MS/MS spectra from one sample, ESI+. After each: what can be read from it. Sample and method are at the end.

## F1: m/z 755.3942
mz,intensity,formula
70.0698,175,
86.1023,180,
167.0921,97,
184.1196,153,C7H14N5O+
195.0887,61,C8H11N4O2+
212.1164,563,C10H16N2O3+•
229.1692,999,C15H21N2+
230.1725,124,
309.1657,75,C12H25N2O7+
440.2790,290,C27H38NO4+
Annotation: Ion C33H55N8O12+, likely [M+H]+ of C33H54N8O12; structure open. Likely class: Peptidomimetics. A better scan would help confirm this. Confidence 0.89. RT 4.4 min.

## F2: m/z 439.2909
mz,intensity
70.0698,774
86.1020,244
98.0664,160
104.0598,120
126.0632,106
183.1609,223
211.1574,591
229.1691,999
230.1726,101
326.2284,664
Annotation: Ion formula C22H39N4O5+; adduct and structure open. A better scan would help confirm this. RT 4.4 min.

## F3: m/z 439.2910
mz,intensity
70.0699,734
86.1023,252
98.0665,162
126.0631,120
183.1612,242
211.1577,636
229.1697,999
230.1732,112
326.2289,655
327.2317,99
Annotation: Ion formula C22H39N4O5+; adduct and structure open. A better scan would help confirm this. RT 4.4 min.

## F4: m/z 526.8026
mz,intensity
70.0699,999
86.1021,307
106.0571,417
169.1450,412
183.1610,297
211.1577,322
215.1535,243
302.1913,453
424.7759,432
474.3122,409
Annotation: By mass alone: 169.1450 C8H17N4+. Formula: undetermined. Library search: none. RT 4.4 min.

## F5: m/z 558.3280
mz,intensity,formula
70.0697,193,
72.0855,31,
126.0628,46,
171.1599,49,C8H19N4+
263.1555,538,
264.1588,71,
360.2146,999,C16H30N3O6+
361.2178,186,
Annotation: [M+H]+ of C29H43N5O6; a weak lead is CC(C)C(N)C(=O)NC(C(=O)N1CCCC1C(=O)N1CCCC1C(=O)NC(Cc1ccccc1)C(=O)O)C(C)C or something close to it. Likely class: Polypeptides. A better scan would help confirm this. Confidence 0.67. RT 4.4 min.
Candidates for C29H43N5O6 [M+H]+, with the chance of each: CC(C)C(N)C(=O)NC(C(=O)N1CCCC1C(=O)N1CCCC1C(=O)NC(Cc1ccccc1)C(=O)O)C(C)C (67%); none of these (33%)

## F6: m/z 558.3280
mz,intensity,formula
70.0698,200,
72.0856,37,
126.0631,45,
171.1601,52,C8H19N4+
263.1560,580,
264.1594,78,
360.2148,999,C19H28N4O3+•
361.2180,190,
Annotation: Likely CC(C)C(N)C(=O)NC(C(=O)N1CCCC1C(=O)N1CCCC1C(=O)NC(Cc1ccccc1)C(=O)O)C(C)C or a close isomer (C29H43N5O6, [M+H]+). Likely class: Polypeptides. A better scan would help confirm this. Confidence 0.73. RT 4.4 min.
Candidates for C29H43N5O6 [M+H]+, with the chance of each: CC(C)C(N)C(=O)NC(C(=O)N1CCCC1C(=O)N1CCCC1C(=O)NC(Cc1ccccc1)C(=O)O)C(C)C (73%); none of these (27%)

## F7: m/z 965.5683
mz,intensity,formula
183.1605,634,C9H19N4+
211.1574,999,
215.1526,514,
308.2162,855,C9H26N9O3+
409.2712,451,
421.3083,306,C25H37N6+
537.3386,334,
638.3929,420,
751.4830,451,
852.5376,451,
Annotation: Ion C45H77N10O13+, likely [M+H]+ of C45H76N10O13; structure open. A better scan would help confirm this. Confidence 0.77. RT 4.4 min.
Candidates for C45H76N10O13 [M+H]+, with the chance of each: CCC(C)C(N)C(=O)N1CCCC1C(=O)N1CCCC1C(=O)NC(CC(C)C)C(=O)NC(C(=O)NC(CCC(N)=O)C(=O)NC(C(=O)N1CCCC1C(=O)NC(C(=O)O)C(C)C)C(C)O)C(C)O (37%); none of these (63%)

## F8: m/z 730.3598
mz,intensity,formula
70.0698,367,
84.0864,68,
129.1105,139,
147.1222,186,
217.1474,382,C9H21N4S+
226.1694,166,
244.1811,999,C15H22N3+
245.1443,62,
245.1839,117,
340.1545,157,
Annotation: Ion C35H52N7O8S+, likely [M+H]+ of C35H51N7O8S; structure open. Likely class: Carboxylic acids and derivatives. A better scan would help confirm this. Confidence 0.89. RT 4.4 min.

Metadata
Species: Burkholderia
Mass spectrometer: impact
Preparation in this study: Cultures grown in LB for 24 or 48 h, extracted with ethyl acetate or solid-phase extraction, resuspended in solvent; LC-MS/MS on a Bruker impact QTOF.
Medium: LB
Time: 48 h
Extract: solid-phase extraction
Title: Burkholderia trimethoprim LB
Keywords: Burkholderia, Trimethoprim
Accession: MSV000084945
